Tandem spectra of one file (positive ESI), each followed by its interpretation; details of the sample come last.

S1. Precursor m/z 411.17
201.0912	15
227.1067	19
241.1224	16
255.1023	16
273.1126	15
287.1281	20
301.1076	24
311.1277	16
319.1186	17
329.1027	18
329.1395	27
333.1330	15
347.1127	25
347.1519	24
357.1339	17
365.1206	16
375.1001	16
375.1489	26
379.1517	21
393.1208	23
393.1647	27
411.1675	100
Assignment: Likely metal adduct ion. This scan alone may not settle the call. Estimated probability 0.70. Elutes at 247 s.

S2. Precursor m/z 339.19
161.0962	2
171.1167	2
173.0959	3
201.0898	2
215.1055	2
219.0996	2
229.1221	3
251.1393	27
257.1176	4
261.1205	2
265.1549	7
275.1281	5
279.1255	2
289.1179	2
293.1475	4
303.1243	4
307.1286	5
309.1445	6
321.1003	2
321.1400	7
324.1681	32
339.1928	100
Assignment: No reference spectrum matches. Formula: undetermined. Low-mass fragments fit 171.1167 C13H15+. Elutes at 243 s.

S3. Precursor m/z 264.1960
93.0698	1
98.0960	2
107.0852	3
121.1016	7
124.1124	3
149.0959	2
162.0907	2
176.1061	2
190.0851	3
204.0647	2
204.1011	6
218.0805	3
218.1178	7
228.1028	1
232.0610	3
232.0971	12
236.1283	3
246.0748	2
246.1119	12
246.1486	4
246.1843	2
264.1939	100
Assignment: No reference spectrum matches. Formula: undetermined. Low-mass fragments fit 124.1124 C8H14N+, 121.1016 C9H13+, 107.0852 C8H11+, 98.0960 C6H12N+, 93.0698 C7H9+. Elutes at 243 s.

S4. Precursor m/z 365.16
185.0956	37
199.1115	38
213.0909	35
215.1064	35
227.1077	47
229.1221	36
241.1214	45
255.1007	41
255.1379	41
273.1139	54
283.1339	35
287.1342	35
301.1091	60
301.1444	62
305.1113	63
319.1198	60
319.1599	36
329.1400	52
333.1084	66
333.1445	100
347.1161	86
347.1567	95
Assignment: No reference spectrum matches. Formula: undetermined. Elutes at 252 s.

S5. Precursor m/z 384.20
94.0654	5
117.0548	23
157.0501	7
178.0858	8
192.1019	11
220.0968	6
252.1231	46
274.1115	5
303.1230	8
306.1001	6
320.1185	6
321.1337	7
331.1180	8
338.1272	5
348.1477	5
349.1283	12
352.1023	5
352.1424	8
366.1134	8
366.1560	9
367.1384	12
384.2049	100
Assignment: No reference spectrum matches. Formula: undetermined. Low-mass fragments fit 117.0548 C5H9O3+, 94.0654 C6H8N+. Elutes at 254 s.

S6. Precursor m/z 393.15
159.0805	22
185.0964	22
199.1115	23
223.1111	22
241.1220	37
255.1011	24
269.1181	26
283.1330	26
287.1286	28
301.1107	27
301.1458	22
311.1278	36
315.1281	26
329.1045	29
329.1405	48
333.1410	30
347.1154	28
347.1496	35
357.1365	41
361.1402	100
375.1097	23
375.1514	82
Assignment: Probably not a sample metabolite as such: calcium adduct ion, CaC15H31NO6S+. Estimated probability 0.68. Elutes at 245 s.

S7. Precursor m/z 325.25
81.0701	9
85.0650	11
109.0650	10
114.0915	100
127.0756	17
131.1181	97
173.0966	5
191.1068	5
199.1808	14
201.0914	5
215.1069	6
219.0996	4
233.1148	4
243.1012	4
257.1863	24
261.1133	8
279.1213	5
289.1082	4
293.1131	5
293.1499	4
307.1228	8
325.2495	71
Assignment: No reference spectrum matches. Formula: undetermined. Low-mass fragments fit 131.1181 C6H15N2O+, 127.0756 C7H11O2+, 114.0915 C6H12NO+, 109.0650 C7H9O+, 85.0650 C5H9O+, 81.0701 C6H9+. Elutes at 252 s.

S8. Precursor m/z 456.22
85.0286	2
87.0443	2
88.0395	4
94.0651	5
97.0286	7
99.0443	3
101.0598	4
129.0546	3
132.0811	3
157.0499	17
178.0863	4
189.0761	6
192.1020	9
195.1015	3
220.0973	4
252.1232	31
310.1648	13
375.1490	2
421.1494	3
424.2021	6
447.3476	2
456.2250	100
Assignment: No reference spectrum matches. Formula: undetermined. Low-mass fragments fit 157.0499 C7H9O4+, 132.0811 C9H10N+, 129.0546 C6H9O3+, 101.0598 C5H9O2+, 99.0443 C5H7O2+, 97.0286 C5H5O2+, 94.0651 C6H8N+, 88.0395 C3H6NO2+, 87.0443 C4H7O2+, 85.0286 C4H5O2+. Elutes at 255 s.

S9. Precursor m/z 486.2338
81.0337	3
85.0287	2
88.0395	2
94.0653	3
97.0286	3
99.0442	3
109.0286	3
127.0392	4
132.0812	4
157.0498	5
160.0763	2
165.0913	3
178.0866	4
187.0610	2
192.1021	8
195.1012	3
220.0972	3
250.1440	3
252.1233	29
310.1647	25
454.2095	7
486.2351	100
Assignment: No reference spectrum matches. Formula: undetermined. Low-mass fragments fit 157.0498 C7H9O4+, 132.0812 C9H10N+, 127.0392 C6H7O3+, 109.0286 C6H5O2+, 99.0442 C5H7O2+, 97.0286 C5H5O2+, 94.0653 C6H8N+, 88.0395 C3H6NO2+, 85.0287 C4H5O2+, 81.0337 C5H5O+. Elutes at 246 s.

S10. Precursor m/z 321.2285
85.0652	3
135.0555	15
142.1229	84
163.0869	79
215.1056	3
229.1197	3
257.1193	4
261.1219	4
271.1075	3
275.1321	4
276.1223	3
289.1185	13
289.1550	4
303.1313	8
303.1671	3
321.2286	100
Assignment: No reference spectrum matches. Formula: undetermined. Low-mass fragments fit 142.1229 C8H16NO+. Elutes at 240 s.

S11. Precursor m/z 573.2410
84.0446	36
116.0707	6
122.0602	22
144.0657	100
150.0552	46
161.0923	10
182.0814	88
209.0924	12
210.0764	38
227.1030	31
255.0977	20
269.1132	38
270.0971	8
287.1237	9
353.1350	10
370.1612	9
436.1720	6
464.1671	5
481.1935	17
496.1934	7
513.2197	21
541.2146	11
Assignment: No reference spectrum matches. Formula: undetermined. Low-mass fragments fit 161.0923 C6H13N2O3+, 144.0657 C6H10NO3+, 122.0602 C7H8NO+, 116.0707 C5H10NO2+, 84.0446 C4H6NO+. Often a marker: 84.0446 (glutamate or glutamine fragment); isomers are possible. Elutes at 239 s.

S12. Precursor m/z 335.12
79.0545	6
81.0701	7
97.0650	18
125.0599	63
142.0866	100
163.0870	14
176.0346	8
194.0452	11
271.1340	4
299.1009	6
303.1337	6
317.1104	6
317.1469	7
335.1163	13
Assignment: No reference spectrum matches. Formula: undetermined. Low-mass fragments fit 142.0866 C7H12NO2+, 125.0599 C7H9O2+, 97.0650 C6H9O+, 81.0701 C6H9+, 79.0545 C6H7+. Elutes at 243 s.

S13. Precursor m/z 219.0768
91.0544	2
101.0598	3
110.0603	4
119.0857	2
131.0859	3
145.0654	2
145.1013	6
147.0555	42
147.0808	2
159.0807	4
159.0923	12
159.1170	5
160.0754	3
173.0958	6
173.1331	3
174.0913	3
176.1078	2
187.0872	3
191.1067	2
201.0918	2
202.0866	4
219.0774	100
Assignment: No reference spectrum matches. Formula: undetermined. Low-mass fragments fit 159.0923 C10H11N2+, 131.0859 C10H11+, 119.0857 C9H11+, 110.0603 C6H8NO+, 101.0598 C5H9O2+, 91.0544 C7H7+. Often a marker: 159.0923 (tryptophan immonium); isomers are possible. Elutes at 252 s.

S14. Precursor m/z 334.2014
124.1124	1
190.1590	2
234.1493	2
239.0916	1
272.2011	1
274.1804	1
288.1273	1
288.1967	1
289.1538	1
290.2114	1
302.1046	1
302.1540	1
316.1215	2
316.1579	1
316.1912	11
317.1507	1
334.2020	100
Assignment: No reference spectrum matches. Formula: undetermined. Low-mass fragments fit 124.1124 C8H14N+. Elutes at 241 s.

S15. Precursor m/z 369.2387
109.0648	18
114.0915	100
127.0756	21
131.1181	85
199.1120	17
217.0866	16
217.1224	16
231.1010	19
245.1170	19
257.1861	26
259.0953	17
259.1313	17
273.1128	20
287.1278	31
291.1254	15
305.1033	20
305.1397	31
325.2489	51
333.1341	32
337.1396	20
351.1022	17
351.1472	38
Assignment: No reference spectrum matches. Formula: undetermined. Low-mass fragments fit 131.1181 C6H15N2O+, 127.0756 C7H11O2+, 114.0915 C6H12NO+, 109.0648 C7H9O+. Elutes at 251 s.

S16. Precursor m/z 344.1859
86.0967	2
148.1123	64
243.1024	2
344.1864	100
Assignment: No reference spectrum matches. Formula: undetermined. Low-mass fragments fit 148.1123 C10H14N+. Elutes at 250 s.

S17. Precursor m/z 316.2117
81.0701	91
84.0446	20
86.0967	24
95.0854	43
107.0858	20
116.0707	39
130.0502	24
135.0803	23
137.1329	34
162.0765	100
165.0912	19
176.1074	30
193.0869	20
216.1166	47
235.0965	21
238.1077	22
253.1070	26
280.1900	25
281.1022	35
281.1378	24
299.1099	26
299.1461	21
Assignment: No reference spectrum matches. Formula: undetermined. Low-mass fragments fit 137.1329 C10H17+, 130.0502 C5H8NO3+, 116.0707 C5H10NO2+, 107.0858 C8H11+, 95.0854 C7H11+, 86.0967 C5H12N+, 84.0446 C4H6NO+, 81.0701 C6H9+. Often a marker: 86.0967 (leucine or isoleucine immonium), 84.0446 (glutamate or glutamine fragment); isomers are possible. Elutes at 250 s.

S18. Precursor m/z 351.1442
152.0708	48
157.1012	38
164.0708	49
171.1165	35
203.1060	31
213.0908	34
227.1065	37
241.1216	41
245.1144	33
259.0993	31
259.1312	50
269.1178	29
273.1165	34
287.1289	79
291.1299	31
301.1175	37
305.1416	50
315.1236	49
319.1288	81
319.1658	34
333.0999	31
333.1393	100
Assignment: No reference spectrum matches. Formula: undetermined. Low-mass fragments fit 171.1165 C13H15+, 152.0708 C8H10NO2+. Elutes at 253 s.

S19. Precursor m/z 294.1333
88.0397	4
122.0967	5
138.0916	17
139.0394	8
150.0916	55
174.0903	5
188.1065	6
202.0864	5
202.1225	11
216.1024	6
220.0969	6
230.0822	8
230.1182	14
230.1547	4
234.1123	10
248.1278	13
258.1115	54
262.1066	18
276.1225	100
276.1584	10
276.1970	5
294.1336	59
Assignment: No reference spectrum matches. Formula: undetermined. Low-mass fragments fit 150.0916 C9H12NO+, 139.0394 C7H7O3+, 138.0916 C8H12NO+. Elutes at 251 s.

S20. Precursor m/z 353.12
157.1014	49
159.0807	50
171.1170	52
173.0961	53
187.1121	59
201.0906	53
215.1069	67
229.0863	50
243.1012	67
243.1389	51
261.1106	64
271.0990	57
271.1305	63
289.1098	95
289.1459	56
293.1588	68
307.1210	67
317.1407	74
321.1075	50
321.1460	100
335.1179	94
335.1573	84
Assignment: Probably not a sample metabolite as such: calcium adduct ion, CaC15H25N2O3S+. Estimated probability 0.66. Elutes at 246 s.

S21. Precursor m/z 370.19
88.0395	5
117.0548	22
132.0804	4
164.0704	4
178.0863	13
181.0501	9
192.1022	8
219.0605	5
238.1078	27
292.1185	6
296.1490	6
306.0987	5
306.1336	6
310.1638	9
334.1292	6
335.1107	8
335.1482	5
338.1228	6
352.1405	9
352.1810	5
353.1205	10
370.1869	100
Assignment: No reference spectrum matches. Formula: undetermined. Low-mass fragments fit 132.0804 C9H10N+, 117.0548 C5H9O3+, 88.0395 C3H6NO2+. Elutes at 240 s.

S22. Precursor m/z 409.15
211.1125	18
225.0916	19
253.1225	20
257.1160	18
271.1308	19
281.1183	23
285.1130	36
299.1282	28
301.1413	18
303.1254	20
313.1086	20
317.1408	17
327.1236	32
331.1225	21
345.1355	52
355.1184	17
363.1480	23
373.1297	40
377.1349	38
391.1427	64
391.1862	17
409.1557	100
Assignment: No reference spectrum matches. Formula: undetermined. Elutes at 241 s.

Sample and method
Source given for the study: environmental samples
Mass spectrometer: Q Exactive
Method: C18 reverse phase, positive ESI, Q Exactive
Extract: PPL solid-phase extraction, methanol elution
Latitude and longitude as deposited: 34.85 N, 121.52 W
Material: seawater dissolved organic matter
Title: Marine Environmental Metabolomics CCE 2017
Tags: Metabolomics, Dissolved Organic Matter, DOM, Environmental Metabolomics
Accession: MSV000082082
